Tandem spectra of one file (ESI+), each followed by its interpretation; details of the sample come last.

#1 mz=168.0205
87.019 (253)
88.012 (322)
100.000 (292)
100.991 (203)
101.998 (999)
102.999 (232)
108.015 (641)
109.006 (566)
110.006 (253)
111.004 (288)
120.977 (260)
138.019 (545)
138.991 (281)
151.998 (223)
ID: Probably not a sample metabolite as such: magnesium adduct ion, MgC5H8N2OS+. Eluted at 57 s.

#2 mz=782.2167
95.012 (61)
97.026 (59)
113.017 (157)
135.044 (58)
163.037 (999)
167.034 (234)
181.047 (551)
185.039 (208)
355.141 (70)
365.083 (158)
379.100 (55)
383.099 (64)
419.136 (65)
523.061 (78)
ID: Best ion formula, uncertain: C34H40NO20+. Much of the strong signal is not assigned to this ion. Eluted at 120 s.

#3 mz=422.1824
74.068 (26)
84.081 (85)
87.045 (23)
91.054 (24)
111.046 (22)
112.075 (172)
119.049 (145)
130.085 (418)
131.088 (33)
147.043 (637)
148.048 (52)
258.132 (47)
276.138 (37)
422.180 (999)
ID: C21H28NO8+; most likely C21H27NO8 as [M+H]+. No structure assigned. This scan alone may not settle the call. Eluted at 123 s.
Assigned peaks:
422.180 = C21H28NO8+ precursor
276.138 = C19H18NO+
258.132 = C12H20NO5+
147.043 = C9H7O2+
130.085 = C6H12NO2+
119.049 = C8H7O+
112.075 = C6H10NO+
84.081 = C5H10N+

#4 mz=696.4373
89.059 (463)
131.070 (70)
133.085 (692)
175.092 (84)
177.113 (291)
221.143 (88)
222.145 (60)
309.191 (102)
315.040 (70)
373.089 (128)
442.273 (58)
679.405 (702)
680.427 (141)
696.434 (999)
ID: [M+NH4]+ of C30H62O16, probably HO-PEG15-OH, OCCOCCOCCOCCOCCOCCOCCOCCOCCOCCOCCOCCOCCOCCOCCO. Class: Organooxygen compounds. Eluted at 135 s.
Assigned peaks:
696.434 = C30H66NO16+ precursor
679.405 = C30H63O16+ (loss of NH3)
309.191 = C14H29O7+
177.113 = C8H17O4+
133.085 = C6H13O3+
131.070 = C6H11O3+
89.059 = C4H9O2+
Structure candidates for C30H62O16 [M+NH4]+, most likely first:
HO-PEG15-OH, OCCOCCOCCOCCOCCOCCOCCOCCOCCOCCOCCOCCOCCOCCOCCO, p=0.85
none of these, p=0.15

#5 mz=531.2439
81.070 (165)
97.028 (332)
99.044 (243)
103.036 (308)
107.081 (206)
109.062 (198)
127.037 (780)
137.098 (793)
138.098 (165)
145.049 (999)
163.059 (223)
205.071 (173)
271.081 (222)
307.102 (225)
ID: C25H39O12+; most likely C25H38O12 as [M+H]+. No structure assigned. Eluted at 136 s.
Assigned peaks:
307.102 = C12H19O9+
271.081 = C12H15O7+
205.071 = C8H13O6+
163.059 = C6H11O5+
145.049 = C6H9O4+
137.098 = C9H13O+
127.037 = C6H7O3+
99.044 = C5H7O2+
97.028 = C5H5O2+
81.070 = C6H9+

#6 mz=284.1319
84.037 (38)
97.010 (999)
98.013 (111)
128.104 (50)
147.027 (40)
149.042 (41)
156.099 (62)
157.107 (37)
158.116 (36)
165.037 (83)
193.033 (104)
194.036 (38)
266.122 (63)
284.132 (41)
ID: Best ion formula, uncertain: C14H22NO3S+. Eluted at 150 s.
Assigned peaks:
284.132 = C14H22NO3S+ precursor
266.122 = C14H20NO2S+ (loss of H2O)
165.037 = C9H9OS+
149.042 = C9H9S+
147.027 = C9H7S+
97.010 = C5H5S+

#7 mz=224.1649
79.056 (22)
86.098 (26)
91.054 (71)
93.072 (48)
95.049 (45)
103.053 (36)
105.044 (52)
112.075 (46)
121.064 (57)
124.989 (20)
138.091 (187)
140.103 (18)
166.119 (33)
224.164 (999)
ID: Best ion formula, uncertain: C13H22NO2+. Eluted at 159 s.
Assigned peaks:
224.164 = C13H22NO2+ precursor
138.091 = C8H12NO+ (loss of C5H10O)
121.064 = C8H9O+
112.075 = C6H10NO+
103.053 = C8H7+
95.049 = C6H7O+
93.072 = C7H9+
91.054 = C7H7+
86.098 = C5H12N+
79.056 = C6H7+

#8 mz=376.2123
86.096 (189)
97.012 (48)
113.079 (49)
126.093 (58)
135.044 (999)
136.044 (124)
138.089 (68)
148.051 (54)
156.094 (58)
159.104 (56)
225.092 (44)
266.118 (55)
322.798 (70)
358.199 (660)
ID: C21H30NO5+; most likely C21H29NO5 as [M+H]+. No structure assigned. Eluted at 179 s.
Assigned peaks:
358.199 = C21H28NO4+ (loss of H2O)
135.044 = C8H7O2+
126.093 = C7H12NO+
97.012 = CH5O5+
86.096 = C5H12N+
Structure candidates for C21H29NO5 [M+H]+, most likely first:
O=C(C=CCCCCC(O)C(O)c1ccc2c(c1)OCO2)N1CCCCC1, p=0.22
none of these, p=0.78

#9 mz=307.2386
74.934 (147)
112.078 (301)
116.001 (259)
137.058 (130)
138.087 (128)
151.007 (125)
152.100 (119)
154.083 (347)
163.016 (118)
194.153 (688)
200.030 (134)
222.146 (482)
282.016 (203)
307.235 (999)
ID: Best ion formula, uncertain: C18H31N2O2+. Much of the strong signal is not assigned to this ion. Eluted at 181 s.

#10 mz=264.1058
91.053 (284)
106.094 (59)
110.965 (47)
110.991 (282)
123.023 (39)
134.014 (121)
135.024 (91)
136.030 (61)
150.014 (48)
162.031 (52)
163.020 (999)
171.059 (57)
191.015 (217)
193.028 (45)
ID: Best ion formula, uncertain: C14H18NO2S+. Eluted at 182 s.
Assigned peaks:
191.015 = C10H7O2S+ (loss of C4H11N)
163.020 = C9H7OS+
110.991 = C5H3OS+
91.053 = C7H7+

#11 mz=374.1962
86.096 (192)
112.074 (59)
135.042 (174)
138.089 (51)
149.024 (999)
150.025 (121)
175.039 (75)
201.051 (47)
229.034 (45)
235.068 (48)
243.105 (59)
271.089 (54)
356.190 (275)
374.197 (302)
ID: Best ion formula, uncertain: C21H28NO5+. Eluted at 190 s.
Assigned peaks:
374.197 = C21H28NO5+ precursor
175.039 = C10H7O3+
149.024 = C8H5O3+
86.096 = C5H12N+

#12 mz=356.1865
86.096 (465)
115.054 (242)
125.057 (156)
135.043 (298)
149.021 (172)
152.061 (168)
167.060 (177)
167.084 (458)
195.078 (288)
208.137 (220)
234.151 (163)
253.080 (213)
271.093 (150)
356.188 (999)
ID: Best ion formula, uncertain: C21H26NO4+. Eluted at 207 s.
Assigned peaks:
356.188 = C21H26NO4+ precursor
271.093 = C16H15O4+ (loss of C5H11N)
234.151 = C14H20NO2+
195.078 = C14H11O+
167.084 = C13H11+
135.043 = C8H7O2+
115.054 = C9H7+
86.096 = C5H12N+

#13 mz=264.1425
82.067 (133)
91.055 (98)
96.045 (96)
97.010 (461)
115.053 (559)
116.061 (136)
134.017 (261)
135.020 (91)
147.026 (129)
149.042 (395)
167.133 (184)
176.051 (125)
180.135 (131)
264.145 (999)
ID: C15H22NOS+; most likely C15H21NOS as [M+H]+. No structure assigned. Eluted at 212 s.
Assigned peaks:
176.051 = C10H10NS+ (loss of C5H12O)
149.042 = C9H9S+
147.026 = C9H7S+
115.053 = C9H7+
97.010 = C5H5S+
96.045 = C5H6NO+
91.055 = C7H7+
82.067 = C5H8N+

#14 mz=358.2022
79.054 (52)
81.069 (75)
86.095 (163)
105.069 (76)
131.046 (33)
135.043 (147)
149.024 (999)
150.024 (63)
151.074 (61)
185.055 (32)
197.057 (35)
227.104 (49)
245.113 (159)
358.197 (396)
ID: Best ion formula, uncertain: C21H28NO4+. Eluted at 213 s.
Assigned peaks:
151.074 = C9H11O2+
149.024 = C8H5O3+
135.043 = C8H7O2+
105.069 = C8H9+
86.095 = C5H12N+
81.069 = C6H9+
79.054 = C6H7+

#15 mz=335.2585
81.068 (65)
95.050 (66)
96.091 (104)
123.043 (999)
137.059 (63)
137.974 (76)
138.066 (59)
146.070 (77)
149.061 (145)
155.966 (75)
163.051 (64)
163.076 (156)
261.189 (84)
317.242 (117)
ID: Best ion formula, uncertain: C21H35O3+. Eluted at 225 s.
Assigned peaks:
163.076 = C10H11O2+
149.061 = C9H9O2+
137.059 = C8H9O2+
123.043 = C7H7O2+
95.050 = C6H7O+

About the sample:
Mass spectrometer: Maxis II HD Bruker q-TOF
Run type: standard
Material: (2E,4E)-N-(2-methylpropyl)-6-thiophen-2-ylhexa-2,4-dienamide
Data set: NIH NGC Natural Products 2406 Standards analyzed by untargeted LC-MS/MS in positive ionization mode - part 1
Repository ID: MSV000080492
